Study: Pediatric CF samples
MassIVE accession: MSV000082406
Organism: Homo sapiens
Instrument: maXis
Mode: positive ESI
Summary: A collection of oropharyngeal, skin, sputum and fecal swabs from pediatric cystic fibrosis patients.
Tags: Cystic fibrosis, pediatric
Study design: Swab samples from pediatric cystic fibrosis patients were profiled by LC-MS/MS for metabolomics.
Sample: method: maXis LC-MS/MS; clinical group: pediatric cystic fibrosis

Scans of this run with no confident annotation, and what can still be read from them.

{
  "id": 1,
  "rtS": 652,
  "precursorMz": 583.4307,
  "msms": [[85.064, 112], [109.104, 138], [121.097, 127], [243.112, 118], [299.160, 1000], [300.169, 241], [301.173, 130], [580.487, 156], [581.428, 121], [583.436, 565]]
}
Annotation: Tentative composition C37H59O5+. A better scan would help confirm this. Some main peaks are unassigned, so the spectrum may be mixed.

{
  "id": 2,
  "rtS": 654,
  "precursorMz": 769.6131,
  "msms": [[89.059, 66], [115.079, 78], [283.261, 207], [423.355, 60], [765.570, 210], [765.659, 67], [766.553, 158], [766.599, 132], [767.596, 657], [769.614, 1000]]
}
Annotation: Tentative composition C43H86NaO9+. Another ion of the same compound would help confirm this.

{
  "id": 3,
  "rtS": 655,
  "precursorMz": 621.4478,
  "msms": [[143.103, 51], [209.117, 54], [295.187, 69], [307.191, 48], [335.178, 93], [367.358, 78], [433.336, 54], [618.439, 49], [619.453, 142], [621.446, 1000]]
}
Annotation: Tentative composition C38H62NaO5+. Another ion of the same compound would help confirm this.

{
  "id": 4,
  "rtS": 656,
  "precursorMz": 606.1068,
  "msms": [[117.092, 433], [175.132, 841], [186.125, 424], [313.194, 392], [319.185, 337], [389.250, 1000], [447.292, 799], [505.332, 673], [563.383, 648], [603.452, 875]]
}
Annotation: Unassigned.

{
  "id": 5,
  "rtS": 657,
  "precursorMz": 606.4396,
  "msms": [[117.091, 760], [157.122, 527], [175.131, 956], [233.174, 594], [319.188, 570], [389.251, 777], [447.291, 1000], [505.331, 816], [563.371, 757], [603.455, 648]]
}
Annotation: By mass alone: 157.122 C9H17O2+, 117.091 C6H13O2+.

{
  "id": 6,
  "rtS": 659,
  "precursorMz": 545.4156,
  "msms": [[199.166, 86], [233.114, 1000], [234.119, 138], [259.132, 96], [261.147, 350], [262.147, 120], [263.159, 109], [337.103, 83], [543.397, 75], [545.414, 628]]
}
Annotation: Likely formula C32H58O5 ([M+Na]+, ion C32H58NaO5+). A better scan would help confirm this.
Peaks: 545.414: C32H58NaO5+ (precursor); 233.114: C12H18NaO3+

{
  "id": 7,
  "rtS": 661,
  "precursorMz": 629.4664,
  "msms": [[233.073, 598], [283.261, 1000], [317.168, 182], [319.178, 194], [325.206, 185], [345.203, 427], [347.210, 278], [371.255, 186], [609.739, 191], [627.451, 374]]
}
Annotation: No confident match or formula.

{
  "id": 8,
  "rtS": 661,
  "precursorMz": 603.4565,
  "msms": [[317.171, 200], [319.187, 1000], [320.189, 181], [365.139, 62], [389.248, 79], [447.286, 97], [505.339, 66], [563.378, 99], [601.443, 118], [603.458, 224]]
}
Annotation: Tentative composition C35H64NaO6+.
Peaks: 603.458: C35H64NaO6+ (precursor); 319.187: C17H28NaO4+; 317.171: C17H26NaO4+
Possible structures for C35H64O6 [M+Na]+ (probability): 10% Giganin, CCCCCCCCCCCCCCC(O)C(O)CCC=CCCC(O)CCCCCC(O)CC1=CC(C)OC1=O; 5% Murisolin, CCCCCCCCCCCCC(O)C1CCC(C(O)CCCCCCCCCCC(O)CC2=CC(C)OC2=O)O1; 4% CCCCCCCCCCCCCCC(O)C1CC(O)C(CCCCCCCCCC(O)CC2=CC(C)OC2=O)O1; 4% Corossoline, CCCCCCCCCCCCC(O)C1CCC(C(O)CCCCC(O)CCCCCCCC2=CC(C)OC2=O)O1; 3% Longifolicin, CCCCCCCCCCCCCCC(O)C1CCC(C(O)CCC(O)CCCCCCCC2=CC(C)OC2=O)O1; 74% none of these

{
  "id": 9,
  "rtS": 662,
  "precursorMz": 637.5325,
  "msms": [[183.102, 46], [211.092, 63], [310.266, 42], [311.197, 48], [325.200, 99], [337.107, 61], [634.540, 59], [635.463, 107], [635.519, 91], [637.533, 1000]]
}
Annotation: Unknown.

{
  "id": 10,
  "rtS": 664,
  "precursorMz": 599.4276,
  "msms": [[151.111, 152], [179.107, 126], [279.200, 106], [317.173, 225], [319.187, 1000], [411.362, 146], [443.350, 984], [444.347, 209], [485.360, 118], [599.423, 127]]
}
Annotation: Tentative composition C37H59O6+. A better scan would help confirm this.
Peaks: 599.423: C37H59O6+ (precursor); 485.360: C31H49O4+; 443.350: C29H47O3+; 411.362: C29H47O+; 317.173: C19H25O4+; 179.107: C11H15O2+; 151.111: C10H15O+
Possible structures for C37H58O6 [M+H]+ (probability): 24% Hericenone G, CCCCCCCCCCCCCCCCCC(=O)OCc1cc(OC)c2c(c1C=O)OC(C)(CC(=O)C=C(C)C)CC2; 20% Hericenone D, CCCCCCCCCCCCCCCCCC(=O)OCc1cc(OC)c(CC=C(C)CC(=O)C=C(C)C)c(O)c1C=O; 56% none of these

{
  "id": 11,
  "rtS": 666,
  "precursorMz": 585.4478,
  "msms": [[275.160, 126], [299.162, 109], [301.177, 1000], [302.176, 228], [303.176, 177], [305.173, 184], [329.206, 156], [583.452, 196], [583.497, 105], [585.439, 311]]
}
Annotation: Tentative composition C37H61O5+. A better scan would help confirm this. Some main peaks are unassigned, so the spectrum may be mixed.

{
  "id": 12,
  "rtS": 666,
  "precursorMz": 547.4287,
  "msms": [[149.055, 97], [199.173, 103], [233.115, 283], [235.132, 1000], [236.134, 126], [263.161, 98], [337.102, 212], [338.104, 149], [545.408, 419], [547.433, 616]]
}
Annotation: No annotation.

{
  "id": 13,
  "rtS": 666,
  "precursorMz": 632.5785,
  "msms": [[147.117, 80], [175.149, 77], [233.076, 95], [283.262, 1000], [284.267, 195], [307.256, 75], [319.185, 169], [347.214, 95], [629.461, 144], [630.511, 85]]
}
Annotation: Tentatively CCCCCCCCCCCCCCCC(=O)OCCOCCOCCOCCOCCCCCCCCCCCCC or a related isomer (C37H74O6, [M+NH4]+). Likely class: Fatty Acyls. A better scan would help confirm this.
Peaks: 283.262: C18H35O2+; 147.117: C11H15+
Possible structures for C37H74O6 [M+NH4]+ (probability): 36% CCCCCCCCCCCCCCCC(=O)OCCOCCOCCOCCOCCCCCCCCCCCCC; 64% none of these

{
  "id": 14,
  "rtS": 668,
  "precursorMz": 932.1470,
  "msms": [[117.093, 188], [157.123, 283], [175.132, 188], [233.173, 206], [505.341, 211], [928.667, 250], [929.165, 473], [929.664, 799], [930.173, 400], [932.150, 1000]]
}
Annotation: Not annotated.

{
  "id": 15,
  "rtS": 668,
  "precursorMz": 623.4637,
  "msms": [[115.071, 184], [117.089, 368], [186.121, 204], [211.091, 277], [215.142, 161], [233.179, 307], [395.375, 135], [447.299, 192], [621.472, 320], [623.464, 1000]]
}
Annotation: Tentative composition C38H64NaO5+. Another ion of the same compound would help confirm this.

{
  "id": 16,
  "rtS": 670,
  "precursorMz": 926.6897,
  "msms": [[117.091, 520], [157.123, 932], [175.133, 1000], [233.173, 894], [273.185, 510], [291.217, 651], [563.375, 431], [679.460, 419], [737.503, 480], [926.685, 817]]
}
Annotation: By mass alone: 157.123 C9H17O2+.

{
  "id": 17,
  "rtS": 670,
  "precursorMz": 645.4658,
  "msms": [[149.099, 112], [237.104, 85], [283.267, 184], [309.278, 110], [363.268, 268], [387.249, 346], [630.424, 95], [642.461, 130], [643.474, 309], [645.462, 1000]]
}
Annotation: Not annotated.

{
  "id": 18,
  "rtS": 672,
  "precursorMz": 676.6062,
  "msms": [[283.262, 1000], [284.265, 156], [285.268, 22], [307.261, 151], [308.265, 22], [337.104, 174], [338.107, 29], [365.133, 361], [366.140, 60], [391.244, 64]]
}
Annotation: Likely CCCCCCCCCCCCCCCC(=O)OCCOCCOCCOCCOCCOCCCCCCCCCCCCC or a close isomer (C39H78O7, [M+NH4]+).
Peaks: 283.262: C18H35O2+
Possible structures for C39H78O7 [M+NH4]+ (probability): 72% CCCCCCCCCCCCCCCC(=O)OCCOCCOCCOCCOCCOCCCCCCCCCCCCC; 28% none of these

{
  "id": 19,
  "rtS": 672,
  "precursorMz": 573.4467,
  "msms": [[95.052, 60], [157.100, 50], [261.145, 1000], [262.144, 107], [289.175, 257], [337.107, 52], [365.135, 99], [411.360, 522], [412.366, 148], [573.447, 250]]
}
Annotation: Tentative composition C36H61O5+. A better scan would help confirm this. Some main peaks are unassigned, so the spectrum may be mixed.

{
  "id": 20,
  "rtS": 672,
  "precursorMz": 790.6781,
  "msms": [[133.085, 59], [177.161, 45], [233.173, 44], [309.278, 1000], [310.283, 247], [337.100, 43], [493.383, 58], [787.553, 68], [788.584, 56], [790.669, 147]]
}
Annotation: Tentative composition C45H92NO9+. A better scan would help confirm this.
Peaks: 790.669: C45H92NO9+ (precursor); 309.278: C20H37O2+
Possible structures for C45H88O9 [M+NH4]+ (probability): 13% CCCCCCCCC=CCCCCCCCC(=O)OCCOCCOCCOCCOCCOCCOCCOCCCCCCCCCCCCC (in silico); 87% none of these

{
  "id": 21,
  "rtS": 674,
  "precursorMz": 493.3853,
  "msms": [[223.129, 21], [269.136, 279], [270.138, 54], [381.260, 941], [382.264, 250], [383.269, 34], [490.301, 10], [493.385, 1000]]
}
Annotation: Likely formula C28H54O5 ([M+Na]+, ion C28H54NaO5+).
Peaks: 493.385: C28H54NaO5+ (precursor); 381.260: C20H38NaO5+; 269.136: C12H22NaO5+
Possible structures for C28H54O5 [M+Na]+ (probability): 21% 2-ethylhexyl 6-[6-(2-ethylhexoxy)-6-oxohexoxy]hexanoate, CCCCC(CC)COC(=O)CCCCCOCCCCCC(=O)OCC(CC)CCCC; 3% CCCCC(CC)COC(=O)CC(OCC(CC)CCCC)C(=O)OCC(CC)CCCC (in silico); 76% none of these

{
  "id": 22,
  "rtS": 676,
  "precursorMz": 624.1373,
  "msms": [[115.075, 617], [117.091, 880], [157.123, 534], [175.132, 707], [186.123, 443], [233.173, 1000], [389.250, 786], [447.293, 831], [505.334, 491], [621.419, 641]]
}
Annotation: By mass alone: 117.091 C6H13O2+, 115.075 C6H11O2+.

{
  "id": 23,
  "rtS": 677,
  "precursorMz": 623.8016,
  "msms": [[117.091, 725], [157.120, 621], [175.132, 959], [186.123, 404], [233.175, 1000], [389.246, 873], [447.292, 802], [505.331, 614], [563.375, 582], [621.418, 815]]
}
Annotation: By mass alone: 117.091 C6H13O2+.

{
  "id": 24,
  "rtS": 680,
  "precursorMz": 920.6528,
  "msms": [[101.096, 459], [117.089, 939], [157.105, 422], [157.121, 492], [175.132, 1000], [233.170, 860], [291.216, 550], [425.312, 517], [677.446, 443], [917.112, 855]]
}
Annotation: By mass alone: 101.096 C6H13O+.

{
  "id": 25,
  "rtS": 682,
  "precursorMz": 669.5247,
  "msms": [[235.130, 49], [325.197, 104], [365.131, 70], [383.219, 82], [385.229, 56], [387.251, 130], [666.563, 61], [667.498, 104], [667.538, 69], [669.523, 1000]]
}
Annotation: Unknown.

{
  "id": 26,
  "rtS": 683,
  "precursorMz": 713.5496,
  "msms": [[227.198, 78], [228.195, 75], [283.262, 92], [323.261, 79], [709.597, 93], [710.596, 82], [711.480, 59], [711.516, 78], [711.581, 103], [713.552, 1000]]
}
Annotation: No annotation.

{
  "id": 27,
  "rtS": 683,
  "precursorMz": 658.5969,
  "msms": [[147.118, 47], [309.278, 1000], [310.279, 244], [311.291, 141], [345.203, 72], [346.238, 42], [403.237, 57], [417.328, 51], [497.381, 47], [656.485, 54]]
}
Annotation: Tentative composition C39H80NO6+.
Peaks: 309.278: C20H37O2+
Possible structures for C39H76O6 [M+NH4]+ (probability): 15% CCCCCCCCC=CCCCCCCCC(=O)OCCOCCOCCOCCOCCCCCCCCCCCCC (in silico); 85% none of these

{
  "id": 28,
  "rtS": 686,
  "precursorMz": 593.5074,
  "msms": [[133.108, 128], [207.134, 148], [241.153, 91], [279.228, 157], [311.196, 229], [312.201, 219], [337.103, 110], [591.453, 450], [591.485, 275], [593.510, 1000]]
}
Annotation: Tentative composition C35H70NaO5+. Another ion of the same compound would help confirm this.

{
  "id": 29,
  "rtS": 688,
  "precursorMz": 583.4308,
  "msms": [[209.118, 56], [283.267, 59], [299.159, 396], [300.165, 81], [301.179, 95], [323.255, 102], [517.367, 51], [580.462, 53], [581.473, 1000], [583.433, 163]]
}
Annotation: Tentative composition C35H60NaO5+. Another ion of the same compound would help confirm this. Some main peaks are unassigned, so the spectrum may be mixed.

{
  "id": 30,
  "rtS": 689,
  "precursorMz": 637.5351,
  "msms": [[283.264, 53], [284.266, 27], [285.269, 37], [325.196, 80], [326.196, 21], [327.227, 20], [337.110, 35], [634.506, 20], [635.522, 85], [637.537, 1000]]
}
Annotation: Tentative composition C39H73O6+. A better scan would help confirm this.

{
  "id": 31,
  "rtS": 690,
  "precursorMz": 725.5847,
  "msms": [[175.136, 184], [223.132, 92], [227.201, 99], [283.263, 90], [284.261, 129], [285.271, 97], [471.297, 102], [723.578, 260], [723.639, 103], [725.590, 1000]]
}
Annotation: No confident match or formula.

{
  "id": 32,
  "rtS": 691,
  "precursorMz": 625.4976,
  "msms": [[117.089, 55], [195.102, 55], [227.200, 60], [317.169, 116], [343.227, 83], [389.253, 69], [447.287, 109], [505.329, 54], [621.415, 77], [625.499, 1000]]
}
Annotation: Tentative composition C35H70NaO7+. Another ion of the same compound would help confirm this.

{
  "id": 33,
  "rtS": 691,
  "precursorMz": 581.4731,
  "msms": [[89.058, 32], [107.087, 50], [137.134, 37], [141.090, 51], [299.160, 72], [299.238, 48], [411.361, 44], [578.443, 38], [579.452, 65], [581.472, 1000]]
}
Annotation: Tentative composition C33H66NaO6+. Another ion of the same compound would help confirm this.

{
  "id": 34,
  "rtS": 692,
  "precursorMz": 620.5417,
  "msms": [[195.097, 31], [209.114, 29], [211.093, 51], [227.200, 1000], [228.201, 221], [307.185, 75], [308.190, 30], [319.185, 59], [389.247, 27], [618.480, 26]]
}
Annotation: Tentatively CCCCCCCCCCCCCOCCOCCOCCOCCOCCOC(=O)CCCCCCCCCCC or a related isomer (C35H70O7, [M+NH4]+).
Peaks: 227.200: C14H27O2+
Possible structures for C35H70O7 [M+NH4]+ (probability): 56% CCCCCCCCCCCCCOCCOCCOCCOCCOCCOC(=O)CCCCCCCCCCC; 44% none of these
